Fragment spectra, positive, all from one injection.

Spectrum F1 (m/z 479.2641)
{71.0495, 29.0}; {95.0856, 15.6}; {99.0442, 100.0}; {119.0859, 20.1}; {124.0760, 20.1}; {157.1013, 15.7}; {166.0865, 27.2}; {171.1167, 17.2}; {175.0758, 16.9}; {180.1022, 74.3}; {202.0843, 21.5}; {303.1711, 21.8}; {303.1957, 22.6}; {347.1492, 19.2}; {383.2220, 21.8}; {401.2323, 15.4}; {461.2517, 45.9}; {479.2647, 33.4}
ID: Ion C26H39O8+, likely [M+H]+ of C26H38O8; structure open. RT = 209 s.
Peaks:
- 479.2647 C26H39O8+ (precursor)
- 401.2323 C24H33O5+ (C2H6O3 lost)
- 383.2220 C24H31O4+ (C2H8O4 lost)
- 347.1492 C19H23O6+
- 303.1957 C19H27O3+
- 175.0758 C11H11O2+
- 171.1167 C13H15+
- 157.1013 C12H13+
- 119.0859 C9H11+
- 99.0442 C5H7O2+
- 95.0856 C7H11+
- 71.0495 C4H7O+

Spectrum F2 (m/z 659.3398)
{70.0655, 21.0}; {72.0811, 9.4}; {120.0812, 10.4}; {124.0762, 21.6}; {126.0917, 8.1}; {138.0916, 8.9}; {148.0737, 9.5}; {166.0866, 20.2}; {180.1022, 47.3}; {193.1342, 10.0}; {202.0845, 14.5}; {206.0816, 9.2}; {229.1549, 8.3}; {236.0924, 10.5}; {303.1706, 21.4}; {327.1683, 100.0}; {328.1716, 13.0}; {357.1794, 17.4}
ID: Tentative composition C32H47N6O9+. The call may need more than this one scan. RT = 210 s.
Peaks:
- 303.1706 C17H23N2O3+
- 236.0924 C12H14NO4+
- 229.1549 C11H21N2O3+
- 206.0816 C11H12NO3+
- 193.1342 C11H17N2O+
- 180.1022 C10H14NO2+
- 166.0866 C9H12NO2+
- 138.0916 C8H12NO+
- 126.0917 C7H12NO+
- 124.0762 C7H10NO+
- 120.0812 C8H10N+
- 72.0811 C4H10N+
- 70.0655 C4H8N+

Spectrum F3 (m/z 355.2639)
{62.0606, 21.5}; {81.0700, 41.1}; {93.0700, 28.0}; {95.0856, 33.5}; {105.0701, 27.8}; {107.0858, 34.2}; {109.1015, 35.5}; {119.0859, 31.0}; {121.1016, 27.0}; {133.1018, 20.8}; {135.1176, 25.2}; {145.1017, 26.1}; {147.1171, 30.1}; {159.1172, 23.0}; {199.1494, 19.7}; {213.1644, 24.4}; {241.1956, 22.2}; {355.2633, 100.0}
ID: Small ions: 159.1172 C12H15+, 147.1171 C11H15+, 145.1017 C11H13+, 135.1176 C10H15+, 133.1018 C10H13+, 121.1016 C9H13+, 119.0859 C9H11+, 109.1015 C8H13+, 107.0858 C8H11+, 105.0701 C8H9+, 95.0856 C7H11+, 93.0700 C7H9+, 81.0700 C6H9+, 62.0606 C2H8NO+. RT = 213 s

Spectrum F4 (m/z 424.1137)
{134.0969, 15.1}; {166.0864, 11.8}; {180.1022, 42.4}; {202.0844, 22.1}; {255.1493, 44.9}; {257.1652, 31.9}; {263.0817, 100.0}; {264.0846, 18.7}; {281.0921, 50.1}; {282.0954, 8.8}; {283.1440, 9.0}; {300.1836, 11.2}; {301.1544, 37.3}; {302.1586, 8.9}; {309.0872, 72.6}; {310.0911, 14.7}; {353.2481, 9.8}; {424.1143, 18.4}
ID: Small ions: 134.0969 C9H12N+. RT = 213 s

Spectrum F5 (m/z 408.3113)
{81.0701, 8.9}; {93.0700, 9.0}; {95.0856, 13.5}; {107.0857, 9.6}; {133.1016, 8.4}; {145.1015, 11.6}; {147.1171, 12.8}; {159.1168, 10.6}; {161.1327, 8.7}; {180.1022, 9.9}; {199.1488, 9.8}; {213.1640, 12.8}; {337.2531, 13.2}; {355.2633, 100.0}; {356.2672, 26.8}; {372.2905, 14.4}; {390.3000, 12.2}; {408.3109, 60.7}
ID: Tentatively 7alpha-hydroxy-3-oxo-5beta-cholan-24-oate, CC(CCC(=O)O)C1CCC2C3C(O)CC4CC(=O)CCC4(C)C3CCC12C or a related isomer (C24H38O4, [M+NH4]+). Likely class: Steroids and steroid derivatives. RT = 214 s.
Candidates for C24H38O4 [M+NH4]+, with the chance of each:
- 0.30 Apocholic acid, CC(CCC(=O)O)C1CCC2=C3CCC4CC(O)CCC4(C)C3CC(O)C21C
- 0.12 7alpha-hydroxy-3-oxo-5beta-cholan-24-oate, CC(CCC(=O)O)C1CCC2C3C(O)CC4CC(=O)CCC4(C)C3CCC12C
- 0.58 not listed
Peaks:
- 408.3109 C24H42NO4+ (precursor)
- 390.3000 C24H40NO3+ (H2O lost)
- 372.2905 C24H38NO2+ (2 H2O lost)
- 355.2633 C24H35O2+ (2 H2O + NH3 lost)
- 337.2531 C24H33O+ (H9NO3 lost)
- 213.1640 C16H21+
- 199.1488 C15H19+
- 180.1022 C10H14NO2+
- 161.1327 C12H17+
- 159.1168 C12H15+
- 147.1171 C11H15+
- 145.1015 C11H13+
- 133.1016 C10H13+
- 107.0857 C8H11+
- 95.0856 C7H11+
- 93.0700 C7H9+
- 81.0701 C6H9+

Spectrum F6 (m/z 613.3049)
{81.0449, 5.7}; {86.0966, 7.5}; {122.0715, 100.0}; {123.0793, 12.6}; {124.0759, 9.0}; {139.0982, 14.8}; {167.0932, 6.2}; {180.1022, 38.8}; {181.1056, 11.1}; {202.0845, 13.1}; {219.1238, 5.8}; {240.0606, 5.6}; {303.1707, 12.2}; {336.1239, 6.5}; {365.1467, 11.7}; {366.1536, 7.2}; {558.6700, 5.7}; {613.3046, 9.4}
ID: Small ions: 167.0932 C7H11N4O+, 139.0982 C6H11N4+, 124.0759 C7H10NO+, 122.0715 C6H8N3+, 86.0966 C5H12N+, 81.0449 C4H5N2+. RT = 215 s

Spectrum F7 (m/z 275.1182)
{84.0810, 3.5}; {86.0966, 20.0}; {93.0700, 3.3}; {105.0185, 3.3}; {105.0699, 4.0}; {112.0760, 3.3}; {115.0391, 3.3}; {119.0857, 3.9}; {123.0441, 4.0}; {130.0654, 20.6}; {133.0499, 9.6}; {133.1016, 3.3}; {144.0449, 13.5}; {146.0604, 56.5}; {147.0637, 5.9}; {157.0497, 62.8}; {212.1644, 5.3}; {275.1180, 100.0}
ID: Ion C18H15N2O+, likely [M+H]+ of C18H14N2O; structure open. RT = 218 s

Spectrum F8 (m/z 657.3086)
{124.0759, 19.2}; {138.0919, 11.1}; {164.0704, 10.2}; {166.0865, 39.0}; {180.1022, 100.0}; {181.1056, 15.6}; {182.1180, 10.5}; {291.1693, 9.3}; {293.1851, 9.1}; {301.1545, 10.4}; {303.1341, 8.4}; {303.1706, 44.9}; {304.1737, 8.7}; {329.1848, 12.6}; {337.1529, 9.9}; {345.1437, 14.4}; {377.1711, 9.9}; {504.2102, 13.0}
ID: Small ions: 138.0919 C8H12NO+, 124.0759 C7H10NO+. RT = 219 s

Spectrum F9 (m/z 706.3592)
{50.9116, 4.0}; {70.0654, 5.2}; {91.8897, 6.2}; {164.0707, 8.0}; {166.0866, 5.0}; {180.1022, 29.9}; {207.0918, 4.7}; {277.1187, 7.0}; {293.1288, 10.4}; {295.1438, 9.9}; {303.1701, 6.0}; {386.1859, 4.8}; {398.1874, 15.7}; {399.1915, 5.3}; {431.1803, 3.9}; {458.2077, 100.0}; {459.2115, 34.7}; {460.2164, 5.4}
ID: Small ions: 166.0866 C9H12NO2+, 70.0654 C4H8N+. RT = 222 s

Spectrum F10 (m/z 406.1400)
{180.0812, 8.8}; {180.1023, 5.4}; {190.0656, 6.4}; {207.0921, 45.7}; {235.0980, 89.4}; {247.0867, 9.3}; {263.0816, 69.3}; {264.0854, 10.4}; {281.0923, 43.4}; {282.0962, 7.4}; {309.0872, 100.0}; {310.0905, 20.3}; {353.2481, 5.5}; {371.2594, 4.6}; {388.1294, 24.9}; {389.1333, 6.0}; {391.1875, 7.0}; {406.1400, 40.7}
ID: Ion C22H20N3O5+, likely [M+H]+ of C22H19N3O5; structure open. RT = 224 s.
Candidates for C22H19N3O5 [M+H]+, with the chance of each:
- 0.16 O=C(O)C1CCCN1C(=O)c1cc2c([nH]c3ccccc32)c(-c2ccc(CO)o2)n1 (in silico)
- 0.04 O=C(O)C1CCCN1C(=O)c1cccc(Nc2c(Nc3ccccc3)c(=O)c2=O)c1
- 0.80 not listed
Peaks:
- 406.1400 C22H20N3O5+ (precursor)
- 388.1294 C22H18N3O4+ (H2O lost)
- 309.0872 C17H13N2O4+ (C5H7NO lost)
- 281.0923 C16H13N2O3+
- 263.0816 C16H11N2O2+
- 247.0867 C16H11N2O+
- 207.0921 C14H11N2+
- 190.0656 C14H8N+
- 180.1023 C10H14NO2+
- 180.0812 C13H10N+

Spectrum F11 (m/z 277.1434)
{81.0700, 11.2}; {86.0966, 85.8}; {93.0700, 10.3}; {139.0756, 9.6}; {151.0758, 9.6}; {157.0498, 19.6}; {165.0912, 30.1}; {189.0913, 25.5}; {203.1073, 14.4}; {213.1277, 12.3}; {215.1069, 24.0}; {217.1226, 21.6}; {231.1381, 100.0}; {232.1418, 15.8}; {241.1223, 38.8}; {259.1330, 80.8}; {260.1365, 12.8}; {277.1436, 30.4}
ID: Precursor loses H2O to 259.1330, 2 H2O to 241.1223, CH2O2 to 231.1381, C2H4O2 to 217.1226. Small ions: 157.0498 C7H9O4+, 151.0758 C9H11O2+, 93.0700 C7H9+, 86.0966 C5H12N+, 81.0700 C6H9+. RT = 224 s

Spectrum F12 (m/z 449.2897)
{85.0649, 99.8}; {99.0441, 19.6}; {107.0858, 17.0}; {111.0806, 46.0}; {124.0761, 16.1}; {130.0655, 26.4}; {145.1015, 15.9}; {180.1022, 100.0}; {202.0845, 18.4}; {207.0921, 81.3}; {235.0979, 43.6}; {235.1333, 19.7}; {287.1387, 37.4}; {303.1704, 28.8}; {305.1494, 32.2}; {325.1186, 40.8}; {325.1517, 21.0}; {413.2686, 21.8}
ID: Tentative composition C26H41O6+. RT = 225 s

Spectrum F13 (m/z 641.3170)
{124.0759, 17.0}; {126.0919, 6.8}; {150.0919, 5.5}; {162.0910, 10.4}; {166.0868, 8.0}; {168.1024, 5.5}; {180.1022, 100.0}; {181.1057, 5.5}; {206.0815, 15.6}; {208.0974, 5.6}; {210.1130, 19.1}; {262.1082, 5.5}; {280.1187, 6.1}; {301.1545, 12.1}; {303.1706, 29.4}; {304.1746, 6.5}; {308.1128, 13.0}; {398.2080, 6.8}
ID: Small ions: 168.1024 C9H14NO2+, 166.0868 C9H12NO2+, 150.0919 C9H12NO+, 126.0919 C7H12NO+, 124.0759 C7H10NO+. RT = 228 s

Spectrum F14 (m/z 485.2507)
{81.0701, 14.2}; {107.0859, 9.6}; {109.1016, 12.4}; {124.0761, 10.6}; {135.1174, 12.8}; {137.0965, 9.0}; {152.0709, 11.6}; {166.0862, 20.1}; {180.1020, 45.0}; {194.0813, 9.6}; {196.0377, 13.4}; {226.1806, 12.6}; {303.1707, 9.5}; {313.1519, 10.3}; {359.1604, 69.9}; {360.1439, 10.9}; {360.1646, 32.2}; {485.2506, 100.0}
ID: Small ions: 152.0709 C8H10NO2+, 137.0965 C9H13O+, 135.1174 C10H15+, 124.0761 C7H10NO+, 109.1016 C8H13+, 107.0859 C8H11+, 81.0701 C6H9+. RT = 229 s

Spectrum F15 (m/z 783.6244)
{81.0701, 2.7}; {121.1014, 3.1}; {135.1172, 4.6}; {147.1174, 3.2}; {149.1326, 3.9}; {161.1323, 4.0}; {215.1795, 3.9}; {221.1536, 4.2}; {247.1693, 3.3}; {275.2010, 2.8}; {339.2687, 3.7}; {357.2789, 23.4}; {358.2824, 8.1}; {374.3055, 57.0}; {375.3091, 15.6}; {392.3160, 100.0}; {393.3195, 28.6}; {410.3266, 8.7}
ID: Tentative composition C48H83N2O6+. This ion alone may not settle the call. RT = 233 s.
Peaks:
- 410.3266 C24H44NO4+
- 392.3160 C24H42NO3+
- 374.3055 C24H40NO2+
- 357.2789 C24H37O2+
- 221.1536 C14H21O2+
- 161.1323 C12H17+
- 135.1172 C10H15+
